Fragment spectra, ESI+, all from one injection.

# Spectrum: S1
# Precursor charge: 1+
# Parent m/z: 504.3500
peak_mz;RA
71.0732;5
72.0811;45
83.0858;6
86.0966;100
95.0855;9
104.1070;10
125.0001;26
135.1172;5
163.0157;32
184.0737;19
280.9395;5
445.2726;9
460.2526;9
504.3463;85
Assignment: Tentative formulas, best first: C24H51NNaO8+ (78% of fragment height). Fragments with one fitting formula: 104.1070 C5H14NO+, 95.0855 C7H11+, 86.0966 C5H12N+, 83.0858 C6H11+, 72.0811 C4H10N+. It comes off at 6.3 min.

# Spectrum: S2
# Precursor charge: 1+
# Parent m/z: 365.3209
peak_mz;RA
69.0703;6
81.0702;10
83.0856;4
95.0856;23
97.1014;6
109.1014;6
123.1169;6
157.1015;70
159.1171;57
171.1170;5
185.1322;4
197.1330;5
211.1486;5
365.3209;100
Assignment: Ion formula probably C27H41+. It comes off at 7.5 min.
Peak formulas, by exact mass: 365.3209 = C27H41+ (precursor) | 211.1486 = C16H19+ | 197.1330 = C15H17+ | 185.1322 = C14H17+ | 171.1170 = C13H15+ | 159.1171 = C12H15+ | 157.1015 = C12H13+ | 123.1169 = C9H15+ | 109.1014 = C8H13+ | 97.1014 = C7H13+ | 95.0856 = C7H11+ | 83.0856 = C6H11+ | 81.0702 = C6H9+ | 69.0703 = C5H9+

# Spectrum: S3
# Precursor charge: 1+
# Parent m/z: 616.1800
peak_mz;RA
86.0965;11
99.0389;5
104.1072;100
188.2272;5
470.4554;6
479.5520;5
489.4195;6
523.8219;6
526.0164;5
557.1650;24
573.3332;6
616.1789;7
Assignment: Fragments with one fitting formula: 104.1072 C5H14NO+, 86.0965 C5H12N+. Often a marker: 104.1072 (choline); isomers are possible. It comes off at 6.9 min.

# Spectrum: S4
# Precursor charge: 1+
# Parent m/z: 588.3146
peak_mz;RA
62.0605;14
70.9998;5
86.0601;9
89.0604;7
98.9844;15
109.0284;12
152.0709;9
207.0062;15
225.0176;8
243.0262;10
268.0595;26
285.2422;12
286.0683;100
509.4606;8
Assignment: Ion C25H51NO12P+, likely [M+H]+ of C25H50NO12P; structure open. It comes off at 5.4 min.
Peak formulas, by exact mass: 286.0683 = C8H17NO8P+ | 285.2422 = C17H33O3+ | 268.0595 = C8H15NO7P+ | 243.0262 = C6H12O8P+ | 207.0062 = C6H8O6P+ | 152.0709 = C8H10NO2+ | 109.0284 = C6H5O2+ | 98.9844 = H4O4P+ | 89.0604 = C4H9O2+ | 86.0601 = C4H8NO+ | 62.0605 = C2H8NO+

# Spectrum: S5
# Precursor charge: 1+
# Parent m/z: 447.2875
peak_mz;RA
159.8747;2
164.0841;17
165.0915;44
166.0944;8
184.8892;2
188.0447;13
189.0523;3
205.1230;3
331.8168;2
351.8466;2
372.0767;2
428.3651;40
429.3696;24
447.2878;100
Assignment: Ion C28H40NaO3+, likely [M+Na]+ of C28H40O3; structure open. This scan alone may not settle the call. It comes off at 8.8 min.
Peak formulas, by exact mass: 447.2878 = C28H40NaO3+ (precursor) | 205.1230 = C13H17O2+ | 189.0523 = C9H10NaO3+ | 188.0447 = C9H9NaO3+• | 165.0915 = C10H13O2+ | 164.0841 = C10H12O2+•

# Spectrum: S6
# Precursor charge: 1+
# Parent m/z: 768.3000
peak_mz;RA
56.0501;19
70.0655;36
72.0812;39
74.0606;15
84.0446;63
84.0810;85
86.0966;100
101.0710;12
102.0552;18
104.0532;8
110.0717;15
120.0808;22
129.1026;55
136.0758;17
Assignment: Fragments with one fitting formula: 136.0758 C8H10NO+, 129.1026 C6H13N2O+, 120.0808 C8H10N+, 110.0717 C5H8N3+, 102.0552 C4H8NO2+, 101.0710 C4H9N2O+, 86.0966 C5H12N+, 84.0810 C5H10N+, 84.0446 C4H6NO+, 74.0606 C3H8NO+, 72.0812 C4H10N+, 70.0655 C4H8N+, 56.0501 C3H6N+. Often a marker: 136.0758 (tyrosine immonium), 120.0808 (phenylalanine immonium), 110.0717 (histidine immonium); isomers are possible. It comes off at 4.7 min.

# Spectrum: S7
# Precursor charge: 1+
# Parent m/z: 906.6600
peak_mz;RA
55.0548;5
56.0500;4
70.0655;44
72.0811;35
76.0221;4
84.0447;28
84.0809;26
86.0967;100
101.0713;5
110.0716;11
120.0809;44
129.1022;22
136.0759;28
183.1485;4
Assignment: Fragments with one fitting formula: 136.0759 C8H10NO+, 129.1022 C6H13N2O+, 120.0809 C8H10N+, 110.0716 C5H8N3+, 101.0713 C4H9N2O+, 86.0967 C5H12N+, 84.0809 C5H10N+, 84.0447 C4H6NO+, 72.0811 C4H10N+, 70.0655 C4H8N+, 55.0548 C4H7+. Often a marker: 136.0759 (tyrosine immonium), 120.0809 (phenylalanine immonium), 86.0967 (leucine or isoleucine immonium); isomers are possible. It comes off at 5.6 min.

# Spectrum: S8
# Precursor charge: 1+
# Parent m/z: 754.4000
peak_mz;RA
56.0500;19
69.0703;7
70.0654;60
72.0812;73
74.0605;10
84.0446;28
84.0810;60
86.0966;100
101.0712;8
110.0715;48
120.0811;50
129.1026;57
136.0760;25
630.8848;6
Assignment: Fragments with one fitting formula: 136.0760 C8H10NO+, 129.1026 C6H13N2O+, 120.0811 C8H10N+, 110.0715 C5H8N3+, 101.0712 C4H9N2O+, 86.0966 C5H12N+, 84.0810 C5H10N+, 84.0446 C4H6NO+, 74.0605 C3H8NO+, 72.0812 C4H10N+, 70.0654 C4H8N+, 69.0703 C5H9+, 56.0500 C3H6N+. Often a marker: 136.0760 (tyrosine immonium), 120.0811 (phenylalanine immonium), 110.0715 (histidine immonium); isomers are possible. It comes off at 4.4 min.

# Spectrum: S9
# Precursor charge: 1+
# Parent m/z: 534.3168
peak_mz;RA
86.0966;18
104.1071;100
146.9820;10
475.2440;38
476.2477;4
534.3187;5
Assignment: A weak lead: LPC 16:0;O, C24H50NO8P, [M+Na]+. It comes off at 5.7 min.
Peak formulas, by exact mass: 534.3187 = C24H50NNaO8P+ (precursor) | 475.2440 = C21H41NaO8P+ (loss of C3H9N) | 146.9820 = C2H5NaO4P+ | 104.1071 = C5H14NO+ | 86.0966 = C5H12N+

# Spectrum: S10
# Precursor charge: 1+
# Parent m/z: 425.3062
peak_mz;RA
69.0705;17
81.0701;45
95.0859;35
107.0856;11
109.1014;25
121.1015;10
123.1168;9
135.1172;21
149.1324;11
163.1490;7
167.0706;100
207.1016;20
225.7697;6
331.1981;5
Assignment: Ion C28H41O3+, likely [M+H]+ of C28H40O3; structure open. Class: Prenol lipids. It comes off at 8.8 min.
Peak formulas, by exact mass: 207.1016 = C12H15O3+ | 167.0706 = C9H11O3+ | 163.1490 = C12H19+ | 149.1324 = C11H17+ | 135.1172 = C10H15+ | 123.1168 = C9H15+ | 121.1015 = C9H13+ | 109.1014 = C8H13+ | 107.0856 = C8H11+ | 95.0859 = C7H11+ | 81.0701 = C6H9+ | 69.0705 = C5H9+

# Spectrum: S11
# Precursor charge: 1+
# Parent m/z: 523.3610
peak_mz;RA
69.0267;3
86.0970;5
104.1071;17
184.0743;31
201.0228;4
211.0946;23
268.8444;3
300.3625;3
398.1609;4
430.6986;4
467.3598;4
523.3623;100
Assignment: Fragments with one fitting formula: 104.1071 C5H14NO+, 86.0970 C5H12N+. Often a marker: 104.1071 (choline); isomers are possible. It comes off at 8.4 min.

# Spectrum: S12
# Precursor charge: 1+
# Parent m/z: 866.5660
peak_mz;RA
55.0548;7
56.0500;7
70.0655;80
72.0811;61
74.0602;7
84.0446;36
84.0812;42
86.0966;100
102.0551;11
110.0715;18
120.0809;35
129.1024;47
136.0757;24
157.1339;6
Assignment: Fragments with one fitting formula: 157.1339 C8H17N2O+, 136.0757 C8H10NO+, 129.1024 C6H13N2O+, 120.0809 C8H10N+, 110.0715 C5H8N3+, 102.0551 C4H8NO2+, 86.0966 C5H12N+, 84.0812 C5H10N+, 84.0446 C4H6NO+, 74.0602 C3H8NO+, 72.0811 C4H10N+, 70.0655 C4H8N+, 56.0500 C3H6N+, 55.0548 C4H7+. Often a marker: 136.0757 (tyrosine immonium), 120.0809 (phenylalanine immonium), 110.0715 (histidine immonium); isomers are possible. It comes off at 4.6 min.

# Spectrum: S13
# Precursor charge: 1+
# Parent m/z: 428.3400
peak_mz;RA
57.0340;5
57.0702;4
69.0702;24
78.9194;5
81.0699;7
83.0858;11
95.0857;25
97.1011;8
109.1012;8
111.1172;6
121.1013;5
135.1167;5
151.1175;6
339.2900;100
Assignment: Fragments with one fitting formula: 121.1013 C9H13+, 111.1172 C8H15+, 109.1012 C8H13+, 97.1011 C7H13+, 95.0857 C7H11+, 83.0858 C6H11+, 81.0699 C6H9+, 69.0702 C5H9+. It comes off at 6.5 min.

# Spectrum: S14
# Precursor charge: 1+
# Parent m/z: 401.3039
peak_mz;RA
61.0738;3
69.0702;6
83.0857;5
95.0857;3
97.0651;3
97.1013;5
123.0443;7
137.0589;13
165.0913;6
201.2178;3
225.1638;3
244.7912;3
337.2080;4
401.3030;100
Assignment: Fragments with one fitting formula: 123.0443 C7H7O2+, 97.1013 C7H13+, 97.0651 C6H9O+, 95.0857 C7H11+, 83.0857 C6H11+, 69.0702 C5H9+. It comes off at 8.0 min.

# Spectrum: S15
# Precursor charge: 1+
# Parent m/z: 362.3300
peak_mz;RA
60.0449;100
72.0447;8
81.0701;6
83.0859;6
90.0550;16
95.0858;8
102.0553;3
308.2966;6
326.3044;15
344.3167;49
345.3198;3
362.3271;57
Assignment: Fragments with one fitting formula: 95.0858 C7H11+, 90.0550 C3H8NO2+, 83.0859 C6H11+, 81.0701 C6H9+, 72.0447 C3H6NO+, 60.0449 C2H6NO+. It comes off at 5.8 min.

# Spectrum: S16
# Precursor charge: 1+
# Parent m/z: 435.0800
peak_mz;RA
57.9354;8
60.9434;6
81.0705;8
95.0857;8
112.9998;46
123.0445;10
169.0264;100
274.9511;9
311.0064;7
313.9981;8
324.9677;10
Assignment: Fragments with one fitting formula: 123.0445 C7H7O2+, 95.0857 C7H11+, 81.0705 C6H9+. It comes off at 7.5 min.

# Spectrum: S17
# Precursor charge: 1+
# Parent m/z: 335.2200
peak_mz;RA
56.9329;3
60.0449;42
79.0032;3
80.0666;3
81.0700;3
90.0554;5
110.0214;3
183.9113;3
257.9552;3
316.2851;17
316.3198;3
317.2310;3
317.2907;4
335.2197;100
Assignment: Fragments with one fitting formula: 90.0554 C3H8NO2+, 81.0700 C6H9+, 60.0449 C2H6NO+. It comes off at 5.2 min.

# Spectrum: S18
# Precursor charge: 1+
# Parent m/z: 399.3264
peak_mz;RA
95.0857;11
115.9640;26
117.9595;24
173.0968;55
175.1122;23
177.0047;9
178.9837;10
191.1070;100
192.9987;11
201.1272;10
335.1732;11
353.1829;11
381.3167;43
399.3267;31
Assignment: Ion C27H43O2+, likely [M+H]+ of C27H42O2; structure open. It comes off at 8.3 min.
Possible structures for C27H42O2 [M+H]+ (probability): 15% CC1=C(C=CC2=CCCC3(C)C2CCC3C(C)CCCC(C)C)CC(O)CC1=O | 6% 7-Oxo-cholestenone, CC(C)CCCC(C)C1CCC2C3C(=O)C=C4CC(=O)CCC4(C)C3CCC12C | 4% CC(C)CCCC(C)C1CCC2C3C=CC4=CC(=O)CC(O)C4(C)C3CCC12C | 75% something else
Peak formulas, by exact mass: 399.3267 = C27H43O2+ (precursor) | 381.3167 = C27H41O+ (loss of H2O) | 201.1272 = C14H17O+ | 191.1070 = C12H15O2+ | 175.1122 = C12H15O+ | 173.0968 = C12H13O+ | 95.0857 = C7H11+

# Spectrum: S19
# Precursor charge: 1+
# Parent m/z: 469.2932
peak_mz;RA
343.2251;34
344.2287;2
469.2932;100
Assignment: Ion formula probably C27H42NaO5+. It comes off at 7.7 min.
Peak formulas, by exact mass: 469.2932 = C27H42NaO5+ (precursor) | 343.2251 = C20H32NaO3+

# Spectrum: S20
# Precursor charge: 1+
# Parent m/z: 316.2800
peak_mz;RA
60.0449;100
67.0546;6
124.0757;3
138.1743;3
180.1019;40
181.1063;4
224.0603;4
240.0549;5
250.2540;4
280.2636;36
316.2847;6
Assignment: Fragments with one fitting formula: 67.0546 C5H7+, 60.0449 C2H6NO+. It comes off at 5.1 min.

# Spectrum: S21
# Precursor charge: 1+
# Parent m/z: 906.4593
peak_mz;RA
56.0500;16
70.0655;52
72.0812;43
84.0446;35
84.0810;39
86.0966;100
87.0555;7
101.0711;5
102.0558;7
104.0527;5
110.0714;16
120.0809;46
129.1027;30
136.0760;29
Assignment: Fragments with one fitting formula: 136.0760 C8H10NO+, 129.1027 C6H13N2O+, 120.0809 C8H10N+, 110.0714 C5H8N3+, 102.0558 C4H8NO2+, 101.0711 C4H9N2O+, 87.0555 C3H7N2O+, 86.0966 C5H12N+, 84.0810 C5H10N+, 84.0446 C4H6NO+, 72.0812 C4H10N+, 70.0655 C4H8N+, 56.0500 C3H6N+. Often a marker: 136.0760 (tyrosine immonium), 120.0809 (phenylalanine immonium), 110.0714 (histidine immonium); isomers are possible. It comes off at 5.4 min.

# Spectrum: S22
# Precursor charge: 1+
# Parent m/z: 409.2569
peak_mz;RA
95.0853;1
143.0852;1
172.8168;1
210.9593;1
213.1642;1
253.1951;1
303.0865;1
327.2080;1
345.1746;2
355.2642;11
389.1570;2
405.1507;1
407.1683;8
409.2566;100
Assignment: Fragments with one fitting formula: 143.0852 C11H11+, 95.0853 C7H11+. It comes off at 4.9 min.

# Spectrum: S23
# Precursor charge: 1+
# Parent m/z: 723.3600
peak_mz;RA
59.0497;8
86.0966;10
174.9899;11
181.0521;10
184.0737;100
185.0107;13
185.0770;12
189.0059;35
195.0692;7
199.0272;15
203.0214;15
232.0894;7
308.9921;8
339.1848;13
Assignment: Fragments with one fitting formula: 86.0966 C5H12N+, 59.0497 C3H7O+. It comes off at 8.4 min.

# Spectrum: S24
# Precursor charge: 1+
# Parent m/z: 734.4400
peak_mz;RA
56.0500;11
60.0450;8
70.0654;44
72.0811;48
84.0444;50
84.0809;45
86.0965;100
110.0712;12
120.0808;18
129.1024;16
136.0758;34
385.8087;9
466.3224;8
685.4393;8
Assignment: Fragments with one fitting formula: 136.0758 C8H10NO+, 129.1024 C6H13N2O+, 120.0808 C8H10N+, 110.0712 C5H8N3+, 86.0965 C5H12N+, 84.0809 C5H10N+, 84.0444 C4H6NO+, 72.0811 C4H10N+, 70.0654 C4H8N+, 60.0450 C2H6NO+, 56.0500 C3H6N+. Often a marker: 136.0758 (tyrosine immonium), 120.0808 (phenylalanine immonium), 86.0965 (leucine or isoleucine immonium); isomers are possible. It comes off at 5.3 min.

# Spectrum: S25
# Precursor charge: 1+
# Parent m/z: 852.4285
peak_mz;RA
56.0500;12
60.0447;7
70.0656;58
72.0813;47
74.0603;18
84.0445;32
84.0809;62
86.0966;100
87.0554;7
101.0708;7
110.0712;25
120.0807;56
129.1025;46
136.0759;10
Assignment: Fragments with one fitting formula: 136.0759 C8H10NO+, 129.1025 C6H13N2O+, 120.0807 C8H10N+, 110.0712 C5H8N3+, 101.0708 C4H9N2O+, 87.0554 C3H7N2O+, 86.0966 C5H12N+, 84.0809 C5H10N+, 84.0445 C4H6NO+, 74.0603 C3H8NO+, 72.0813 C4H10N+, 70.0656 C4H8N+, 60.0447 C2H6NO+, 56.0500 C3H6N+. Often a marker: 120.0807 (phenylalanine immonium), 110.0712 (histidine immonium), 86.0966 (leucine or isoleucine immonium); isomers are possible. It comes off at 4.4 min.

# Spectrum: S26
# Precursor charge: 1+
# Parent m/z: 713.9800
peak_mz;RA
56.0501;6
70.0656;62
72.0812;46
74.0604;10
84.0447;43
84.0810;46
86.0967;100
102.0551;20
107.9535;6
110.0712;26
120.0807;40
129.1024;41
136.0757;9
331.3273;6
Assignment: Fragments with one fitting formula: 136.0757 C8H10NO+, 129.1024 C6H13N2O+, 120.0807 C8H10N+, 110.0712 C5H8N3+, 102.0551 C4H8NO2+, 86.0967 C5H12N+, 84.0810 C5H10N+, 84.0447 C4H6NO+, 74.0604 C3H8NO+, 72.0812 C4H10N+, 70.0656 C4H8N+, 56.0501 C3H6N+. Often a marker: 120.0807 (phenylalanine immonium), 110.0712 (histidine immonium), 86.0967 (leucine or isoleucine immonium); isomers are possible. It comes off at 4.5 min.

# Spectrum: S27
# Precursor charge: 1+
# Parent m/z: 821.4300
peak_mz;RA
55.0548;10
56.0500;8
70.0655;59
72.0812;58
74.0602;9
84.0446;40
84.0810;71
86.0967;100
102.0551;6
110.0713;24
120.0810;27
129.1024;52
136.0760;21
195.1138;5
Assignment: Fragments with one fitting formula: 136.0760 C8H10NO+, 129.1024 C6H13N2O+, 120.0810 C8H10N+, 110.0713 C5H8N3+, 102.0551 C4H8NO2+, 86.0967 C5H12N+, 84.0810 C5H10N+, 84.0446 C4H6NO+, 74.0602 C3H8NO+, 72.0812 C4H10N+, 70.0655 C4H8N+, 56.0500 C3H6N+, 55.0548 C4H7+. Often a marker: 136.0760 (tyrosine immonium), 120.0810 (phenylalanine immonium), 110.0713 (histidine immonium); isomers are possible. It comes off at 4.6 min.

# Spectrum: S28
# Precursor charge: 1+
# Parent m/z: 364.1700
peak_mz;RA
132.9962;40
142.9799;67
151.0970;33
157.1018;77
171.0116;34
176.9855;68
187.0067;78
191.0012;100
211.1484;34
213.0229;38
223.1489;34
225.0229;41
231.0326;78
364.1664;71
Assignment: Fragments with one fitting formula: 157.1018 C12H13+. It comes off at 7.9 min.

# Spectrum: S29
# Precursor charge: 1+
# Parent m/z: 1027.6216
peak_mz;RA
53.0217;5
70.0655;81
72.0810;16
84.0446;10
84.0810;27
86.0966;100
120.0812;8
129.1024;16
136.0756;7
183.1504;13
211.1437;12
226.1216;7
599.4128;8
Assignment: Fragments with one fitting formula: 129.1024 C6H13N2O+, 120.0812 C8H10N+, 86.0966 C5H12N+, 84.0810 C5H10N+, 84.0446 C4H6NO+, 72.0810 C4H10N+, 70.0655 C4H8N+. Often a marker: 86.0966 (leucine or isoleucine immonium), 84.0810 (lysine or pipecolate immonium), 70.0655 (proline immonium); isomers are possible. It comes off at 4.4 min.

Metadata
Organism: Mus musculus
Acquired on: Q Exactive
Preparation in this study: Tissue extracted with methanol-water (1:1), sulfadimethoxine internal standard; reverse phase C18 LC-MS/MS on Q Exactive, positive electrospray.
Extract: methanol-water (1:1)
Method: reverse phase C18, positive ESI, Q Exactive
Material: stomach
Title: ABX 3D Mouse Plates 1-16
Keywords: 3DMouse
